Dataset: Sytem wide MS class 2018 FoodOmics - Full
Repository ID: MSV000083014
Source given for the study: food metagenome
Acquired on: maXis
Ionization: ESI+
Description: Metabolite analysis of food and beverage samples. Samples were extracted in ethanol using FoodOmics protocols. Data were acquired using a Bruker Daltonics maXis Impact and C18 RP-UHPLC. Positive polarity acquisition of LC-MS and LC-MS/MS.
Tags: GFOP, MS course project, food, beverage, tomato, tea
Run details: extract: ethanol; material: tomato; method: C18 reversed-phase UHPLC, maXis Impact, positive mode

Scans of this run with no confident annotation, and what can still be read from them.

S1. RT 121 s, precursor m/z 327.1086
peak 91.054 18
peak 119.050 118 C8H7O+
peak 120.054 11
peak 147.045 999 C9H7O2+
peak 148.048 72
peak 165.056 271 C9H9O3+
peak 166.060 20
ID: Likely Coumaroyl Hexoside, O=C(C=Cc1ccc(O)cc1)OC1OC(CO)C(O)C(O)C1O or a close isomer (C15H18O8, [M+H]+). Likely class: Cinnamic acids and derivatives. Confidence 0.80.
Chance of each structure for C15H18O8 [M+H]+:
Coumaroyl Hexoside, O=C(C=Cc1ccc(O)cc1)OC1OC(CO)C(O)C(O)C1O: 0.16
O=C(O)C=Cc1ccc(OC2OC(CO)C(O)C(O)C2O)cc1: 0.07
O=C(C=Cc1ccccc1O)OC1OC(CO)C(O)C(O)C1O: 0.04
O=C(C=Cc1ccc(O)cc1)OCC1OC(O)C(O)C(O)C1O: 0.03
O=c1ccc2c(o1)CC(OC1OC(CO)C(O)C(O)C1O)C=C2: 0.03
none of these: 0.67

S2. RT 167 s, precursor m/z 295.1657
peak 91.056 52
peak 119.050 277 C8H7O+
peak 120.053 21
peak 132.021 21
peak 145.028 22
peak 147.045 636 C9H7O2+
peak 148.049 23
peak 149.024 22
peak 149.056 23
peak 157.044 62
peak 164.048 52
peak 175.040 999
peak 176.043 77
peak 179.071 94 C10H11O3+
peak 207.066 788 C11H11O4+ loss of C4H12N2
peak 208.066 73
ID: The ion is C15H23N2O4+. Confidence 0.99.

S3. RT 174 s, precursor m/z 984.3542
peak 98.063 20
peak 117.035 16
peak 125.060 90 C7H9O2+
peak 142.087 344 C7H12NO2+
peak 143.088 20
peak 145.029 54 C9H5O2+
peak 160.098 732 C7H14NO3+
peak 161.101 56
peak 177.055 999 C10H9O3+
peak 178.058 87
peak 195.070 23
peak 304.137 32
peak 321.098 58 C16H17O7+
peak 322.102 18
peak 322.150 359 C13H24NO8+
peak 323.152 44
peak 339.107 290
peak 340.111 42
peak 484.201 26
peak 501.159 76 C29H25O8+
peak 822.306 44 C35H52NO21+
peak 984.356 333 precursor
ID: Tentative composition C41H62NO26+. Confidence 0.57.

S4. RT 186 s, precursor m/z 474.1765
peak 117.034 25
peak 145.029 205 C9H5O2+
peak 145.065 32
peak 146.033 39
peak 149.060 15
peak 162.055 19
peak 177.055 999 C10H9O3+
peak 178.059 131
peak 312.125 69 C18H18NO4+
peak 313.128 23
ID: Tentative composition C24H28NO9+. Confidence 0.88.

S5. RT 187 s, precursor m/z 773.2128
peak 85.029 13
peak 129.056 15
peak 147.065 12
peak 303.051 999 C15H11O7+
peak 304.054 156
peak 305.057 21
peak 465.103 329 C21H21O12+
peak 466.108 85
peak 467.108 17
peak 627.157 12
ID: [M+H]+ of C33H40O21; a weak lead is CC1OC(OCC2OC(Oc3cc(O)c4c(=O)c(OC5OC(CO)C(O)C(O)C5O)c(-c5ccc(O)c(O)c5)oc4c3)C(O)C(O)C2O)C(O)C(O)C1O or something close to it. Likely class: Flavonoids. Confidence 0.53.

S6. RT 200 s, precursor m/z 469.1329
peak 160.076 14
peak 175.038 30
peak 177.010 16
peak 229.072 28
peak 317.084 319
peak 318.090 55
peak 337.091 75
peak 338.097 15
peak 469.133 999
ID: The ion is C19H26NaO12+.

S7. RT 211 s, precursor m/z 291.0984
peak 118.066 92 C8H8N+
peak 130.066 670 C9H8N+
peak 131.069 60
peak 132.081 342 C9H10N+
peak 142.066 159 C10H8N+
peak 144.080 96
peak 146.060 273 C9H8NO+
peak 157.077 112 C10H9N2+
peak 158.084 82
peak 159.093 999 C10H11N2+
peak 160.078 57
peak 160.095 78
peak 167.061 58 C11H7N2+
peak 170.061 370 C11H8NO+
peak 171.065 58
peak 184.077 117 C12H10NO+
peak 185.072 575 C11H9N2O+
peak 188.071 256 C11H10NO2+
peak 200.071 104 C12H10NO2+ loss of C2H5NO3
peak 201.103 73 C12H13N2O+ loss of C2H2O4
peak 227.082 306 C13H11N2O2+ loss of CH2O2 + H2O
peak 245.093 118 C13H13N2O3+ loss of CH2O2
ID: Tentatively Malonyltryptophan, O=C(O)CC(=O)NC(Cc1c[nH]c2ccccc12)C(=O)O (C14H14N2O5, [M+H]+). Confidence 0.67.
Chance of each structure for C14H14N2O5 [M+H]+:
Malonyltryptophan, O=C(O)CC(=O)NC(Cc1c[nH]c2ccccc12)C(=O)O: 0.67
none of these: 0.33

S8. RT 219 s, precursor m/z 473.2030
peak 85.030 15
peak 93.068 11
peak 117.036 15
peak 121.065 224 C8H9O+
peak 122.064 13
peak 145.030 208 C9H5O2+
peak 146.033 15
peak 147.044 16
peak 149.061 29
peak 149.095 13
peak 156.077 36
peak 177.056 999 C10H9O3+
peak 178.060 61
peak 194.083 15
peak 314.140 426
peak 315.142 48
peak 353.089 12
peak 471.151 13
ID: Ion C22H33O11+, likely [M+H]+ of C22H32O11; structure open. A better scan would help confirm this. Confidence 0.89.
